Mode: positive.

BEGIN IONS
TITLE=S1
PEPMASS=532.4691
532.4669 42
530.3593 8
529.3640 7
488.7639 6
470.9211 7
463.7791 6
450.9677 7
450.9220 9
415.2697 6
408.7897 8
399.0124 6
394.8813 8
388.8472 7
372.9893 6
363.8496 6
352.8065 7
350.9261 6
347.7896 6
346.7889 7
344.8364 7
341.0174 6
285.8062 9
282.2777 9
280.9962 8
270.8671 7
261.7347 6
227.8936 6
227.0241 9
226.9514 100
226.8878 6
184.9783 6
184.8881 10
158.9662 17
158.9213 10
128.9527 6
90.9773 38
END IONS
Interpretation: The ion is C32H63NNaO3+. This ion alone may not settle the call. Much of the strong signal is not assigned to this ion. It comes off at 9.2 min.

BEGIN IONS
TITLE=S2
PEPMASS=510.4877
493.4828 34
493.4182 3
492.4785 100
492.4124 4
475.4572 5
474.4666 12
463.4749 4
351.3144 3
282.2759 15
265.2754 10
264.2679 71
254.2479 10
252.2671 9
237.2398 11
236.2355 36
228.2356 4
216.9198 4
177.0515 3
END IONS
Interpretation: Likely formula C32H63NO3 ([M+H]+, ion C32H64NO3+). A better scan would help confirm this. It comes off at 9.2 min.
Peak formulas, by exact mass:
  492.4785 C32H62NO2+ (loss of H2O)
  474.4666 C32H60NO+ (loss of 2 H2O)
  264.2679 C18H34N+
  254.2479 C16H32NO+

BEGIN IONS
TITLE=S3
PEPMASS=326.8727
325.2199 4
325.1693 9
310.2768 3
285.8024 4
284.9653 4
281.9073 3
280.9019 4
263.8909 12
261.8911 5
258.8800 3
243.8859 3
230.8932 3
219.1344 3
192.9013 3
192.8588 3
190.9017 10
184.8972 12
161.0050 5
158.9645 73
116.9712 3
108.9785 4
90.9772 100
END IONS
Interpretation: Likely inorganic or metal-containing ion. It comes off at 9.2 min.

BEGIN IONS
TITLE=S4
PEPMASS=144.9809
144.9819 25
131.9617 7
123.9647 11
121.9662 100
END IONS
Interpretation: Likely inorganic or metal-containing ion. It comes off at 9.3 min.

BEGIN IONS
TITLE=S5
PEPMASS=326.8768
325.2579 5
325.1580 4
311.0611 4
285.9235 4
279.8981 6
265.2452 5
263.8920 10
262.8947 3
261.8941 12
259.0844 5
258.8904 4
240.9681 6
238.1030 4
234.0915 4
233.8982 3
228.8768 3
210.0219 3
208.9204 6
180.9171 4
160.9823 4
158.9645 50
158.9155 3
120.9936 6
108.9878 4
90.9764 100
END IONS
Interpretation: Likely inorganic or metal-containing ion. It comes off at 9.3 min.

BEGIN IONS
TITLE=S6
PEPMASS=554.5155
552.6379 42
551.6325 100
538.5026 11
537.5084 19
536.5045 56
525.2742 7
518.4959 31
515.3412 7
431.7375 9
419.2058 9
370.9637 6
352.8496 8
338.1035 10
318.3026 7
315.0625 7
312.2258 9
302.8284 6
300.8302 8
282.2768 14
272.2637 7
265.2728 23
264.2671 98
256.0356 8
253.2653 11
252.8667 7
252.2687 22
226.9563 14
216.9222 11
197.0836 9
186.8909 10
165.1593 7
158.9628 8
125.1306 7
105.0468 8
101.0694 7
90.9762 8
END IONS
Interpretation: The ion is C34H68NO4+. A better scan would help confirm this. It comes off at 9.4 min.

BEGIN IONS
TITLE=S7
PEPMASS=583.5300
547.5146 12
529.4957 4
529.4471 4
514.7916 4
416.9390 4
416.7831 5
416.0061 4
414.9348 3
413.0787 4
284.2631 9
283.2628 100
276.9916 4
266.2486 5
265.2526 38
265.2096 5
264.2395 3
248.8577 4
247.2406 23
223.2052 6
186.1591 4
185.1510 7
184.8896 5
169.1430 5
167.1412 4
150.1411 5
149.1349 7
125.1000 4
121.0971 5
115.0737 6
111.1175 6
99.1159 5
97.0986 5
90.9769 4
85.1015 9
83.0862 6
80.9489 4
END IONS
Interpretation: Likely formula C36H70O5 ([M+H]+, ion C36H71O5+). Class: Fatty Acyls. It comes off at 9.4 min.
Peak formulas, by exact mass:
  283.2628 C18H35O2+
  265.2526 C18H33O+
  223.2052 C15H27O+
  111.1175 C8H15+
  99.1159 C7H15+
  85.1015 C6H13+
  83.0862 C6H11+

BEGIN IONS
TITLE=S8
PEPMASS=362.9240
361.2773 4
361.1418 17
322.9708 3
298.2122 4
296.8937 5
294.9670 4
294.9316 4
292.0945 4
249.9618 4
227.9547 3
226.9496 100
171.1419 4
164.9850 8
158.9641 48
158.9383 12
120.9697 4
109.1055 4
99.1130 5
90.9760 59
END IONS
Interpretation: Likely inorganic or metal-containing ion. It comes off at 9.4 min.

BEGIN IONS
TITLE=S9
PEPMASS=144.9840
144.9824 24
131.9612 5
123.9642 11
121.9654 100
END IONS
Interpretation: Likely inorganic or metal-containing ion. It comes off at 9.5 min.

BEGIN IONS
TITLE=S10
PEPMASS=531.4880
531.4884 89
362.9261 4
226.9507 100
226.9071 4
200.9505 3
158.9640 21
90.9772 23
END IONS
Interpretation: Best ion formula, uncertain: C32H64N2NaO2+. This ion alone may not settle the call. Much of the strong signal is not assigned to this ion. It comes off at 9.6 min.

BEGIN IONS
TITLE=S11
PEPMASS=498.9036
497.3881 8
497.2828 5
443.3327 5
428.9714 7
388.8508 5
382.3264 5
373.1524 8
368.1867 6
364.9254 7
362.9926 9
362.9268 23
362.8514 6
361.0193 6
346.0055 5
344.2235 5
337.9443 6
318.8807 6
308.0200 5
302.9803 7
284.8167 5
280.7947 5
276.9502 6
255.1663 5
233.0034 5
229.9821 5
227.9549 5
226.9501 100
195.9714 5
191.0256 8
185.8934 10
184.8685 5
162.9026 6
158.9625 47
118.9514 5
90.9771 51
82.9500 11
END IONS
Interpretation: Likely inorganic or metal-containing ion. It comes off at 9.6 min.

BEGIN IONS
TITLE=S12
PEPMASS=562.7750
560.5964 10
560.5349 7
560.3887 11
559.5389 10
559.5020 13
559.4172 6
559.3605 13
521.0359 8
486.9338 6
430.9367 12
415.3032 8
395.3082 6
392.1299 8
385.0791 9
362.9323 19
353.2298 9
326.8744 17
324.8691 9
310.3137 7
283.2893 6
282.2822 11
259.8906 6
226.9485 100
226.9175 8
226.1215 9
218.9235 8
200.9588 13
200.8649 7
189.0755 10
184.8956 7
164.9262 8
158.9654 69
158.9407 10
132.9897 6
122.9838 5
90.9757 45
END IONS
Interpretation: Likely inorganic or metal-containing ion. It comes off at 9.6 min.

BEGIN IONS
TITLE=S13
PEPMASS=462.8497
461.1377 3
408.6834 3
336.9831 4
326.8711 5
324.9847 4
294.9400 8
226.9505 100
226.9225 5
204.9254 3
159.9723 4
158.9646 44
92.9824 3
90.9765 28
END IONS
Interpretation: Likely inorganic or metal-containing ion. It comes off at 9.6 min.

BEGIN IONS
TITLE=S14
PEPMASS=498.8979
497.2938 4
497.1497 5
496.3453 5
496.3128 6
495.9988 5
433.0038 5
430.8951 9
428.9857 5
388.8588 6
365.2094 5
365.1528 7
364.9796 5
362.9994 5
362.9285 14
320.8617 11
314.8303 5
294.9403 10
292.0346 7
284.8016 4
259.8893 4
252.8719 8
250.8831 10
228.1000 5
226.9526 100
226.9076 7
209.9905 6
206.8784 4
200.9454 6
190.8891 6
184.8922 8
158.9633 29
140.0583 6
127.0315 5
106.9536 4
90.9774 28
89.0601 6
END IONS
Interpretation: Likely inorganic or metal-containing ion. It comes off at 9.6 min.

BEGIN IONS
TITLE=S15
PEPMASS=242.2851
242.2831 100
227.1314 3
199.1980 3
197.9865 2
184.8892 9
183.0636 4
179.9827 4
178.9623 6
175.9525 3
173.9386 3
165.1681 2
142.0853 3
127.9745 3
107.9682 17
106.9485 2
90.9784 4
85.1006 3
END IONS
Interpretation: The ion is C16H36N+. A better scan would help confirm this. It comes off at 9.6 min.

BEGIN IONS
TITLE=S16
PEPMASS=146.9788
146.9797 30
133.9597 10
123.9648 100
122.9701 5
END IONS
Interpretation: Likely inorganic or metal-containing ion. It comes off at 9.7 min.

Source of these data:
Organism or sample type: Homo sapiens
Instrument: impact
Study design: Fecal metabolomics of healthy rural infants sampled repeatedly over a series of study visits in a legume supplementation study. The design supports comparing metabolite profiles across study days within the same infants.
Sample metadata: extract: ethanol-water (9:1); time: day 2; method: C18 reverse phase, ESI positive, Maxis Impact HD; clinical group: healthy; material: feces
Title: Malawi Legume Study
